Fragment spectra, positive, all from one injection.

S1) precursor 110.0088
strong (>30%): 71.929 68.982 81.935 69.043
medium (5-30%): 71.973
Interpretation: Reads as inorganic or metal-containing ion. This scan alone may not settle the call. (p = 0.78). tR 465 s.

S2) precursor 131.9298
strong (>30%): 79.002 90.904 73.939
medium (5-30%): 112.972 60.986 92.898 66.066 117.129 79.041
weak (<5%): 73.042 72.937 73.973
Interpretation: Reads as inorganic or metal-containing ion. (p = 0.65). tR 465 s.

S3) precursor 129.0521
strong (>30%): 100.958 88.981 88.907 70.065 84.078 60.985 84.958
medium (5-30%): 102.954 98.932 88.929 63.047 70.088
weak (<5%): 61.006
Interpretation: Reads as inorganic or metal-containing ion. This scan alone may not settle the call. (p = 0.77). tR 467 s.

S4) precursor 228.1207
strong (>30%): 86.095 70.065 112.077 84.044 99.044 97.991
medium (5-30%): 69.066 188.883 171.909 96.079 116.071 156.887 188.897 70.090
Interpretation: Ion formula probably C9H19NNaO4+. (p = 0.60). tR 470 s.
Annotated peaks: 116.071 C5H10NO2+ (loss of C4H9NaO2); 112.077 C6H10NO+ (loss of C3H9NaO3); 99.044 C5H7O2+ (loss of C4H12NNaO2); 96.079 C4H11NNa+ (loss of C5H8O4); 84.044 C4H6NO+ (loss of C5H13NaO3); 70.065 C4H8N+ (loss of C5H11NaO4)

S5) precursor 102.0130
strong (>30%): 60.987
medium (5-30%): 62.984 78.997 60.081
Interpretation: Reads as inorganic or metal-containing ion. (p = 0.80). tR 470 s.

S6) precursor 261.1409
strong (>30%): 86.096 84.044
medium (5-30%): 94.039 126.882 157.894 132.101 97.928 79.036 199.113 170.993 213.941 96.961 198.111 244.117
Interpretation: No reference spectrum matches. Formula: undetermined. Small ions: 94.039 C4H4N3+, 86.096 C5H12N+. tR 472 s.

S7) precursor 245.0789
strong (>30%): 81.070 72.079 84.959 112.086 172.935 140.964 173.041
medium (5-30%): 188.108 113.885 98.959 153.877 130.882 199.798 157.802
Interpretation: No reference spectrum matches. Formula: undetermined. Small ions: 81.070 C6H9+. tR 472 s.

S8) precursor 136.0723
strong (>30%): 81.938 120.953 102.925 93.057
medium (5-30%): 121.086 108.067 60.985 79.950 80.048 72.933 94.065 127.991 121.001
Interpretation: Ion formula probably C6H11NNaO+. Another ion of the same compound would help confirm this. Some main peaks are unassigned, so the spectrum may be mixed. tR 473 s.

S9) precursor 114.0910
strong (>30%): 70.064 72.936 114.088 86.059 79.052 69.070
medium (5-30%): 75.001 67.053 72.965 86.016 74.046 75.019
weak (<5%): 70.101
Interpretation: Ion formula C6H12NO+; adduct and structure open. This scan alone may not settle the call. tR 475 s.

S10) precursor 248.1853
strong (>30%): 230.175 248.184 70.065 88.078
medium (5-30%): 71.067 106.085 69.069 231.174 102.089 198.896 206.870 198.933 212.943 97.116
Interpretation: Ion formula probably C12H26NO4+. tR 476 s.

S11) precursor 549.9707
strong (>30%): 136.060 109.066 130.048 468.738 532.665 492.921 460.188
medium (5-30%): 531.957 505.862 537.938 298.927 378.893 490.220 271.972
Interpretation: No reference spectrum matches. Candidate ion formulas, none certain: C18H12BrF3N3O9+ (44% of fragment height). tR 476 s.

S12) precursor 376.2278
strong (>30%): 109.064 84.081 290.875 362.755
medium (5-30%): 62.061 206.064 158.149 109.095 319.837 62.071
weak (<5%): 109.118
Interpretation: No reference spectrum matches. Formula: undetermined. Small ions: 84.081 C5H10N+, 62.061 C2H8NO+. tR 479 s.

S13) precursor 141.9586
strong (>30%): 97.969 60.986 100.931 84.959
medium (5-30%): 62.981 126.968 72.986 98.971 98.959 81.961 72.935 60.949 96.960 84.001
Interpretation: Reads as inorganic or metal-containing ion. (p = 0.80). tR 480 s.

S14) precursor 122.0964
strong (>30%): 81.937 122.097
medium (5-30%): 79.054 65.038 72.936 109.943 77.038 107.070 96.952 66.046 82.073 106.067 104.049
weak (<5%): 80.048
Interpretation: Ion formula C8H12N+; adduct and structure open. Some main peaks are unassigned, so the spectrum may be mixed. tR 481 s.

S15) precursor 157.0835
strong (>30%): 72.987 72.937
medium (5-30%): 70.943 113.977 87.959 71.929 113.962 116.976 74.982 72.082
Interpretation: Reads as inorganic or metal-containing ion. (p = 0.80). tR 481 s.

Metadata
Source: Homo sapiens
Mass spectrometer: 6540 Q-TOF LC/MS
Preparation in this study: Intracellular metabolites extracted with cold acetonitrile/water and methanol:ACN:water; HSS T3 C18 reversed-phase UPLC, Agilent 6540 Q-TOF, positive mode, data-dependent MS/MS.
Treatment: anti-CD3/CD28 antibodies
Material: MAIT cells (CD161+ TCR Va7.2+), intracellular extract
Time: 16 h
Dataset: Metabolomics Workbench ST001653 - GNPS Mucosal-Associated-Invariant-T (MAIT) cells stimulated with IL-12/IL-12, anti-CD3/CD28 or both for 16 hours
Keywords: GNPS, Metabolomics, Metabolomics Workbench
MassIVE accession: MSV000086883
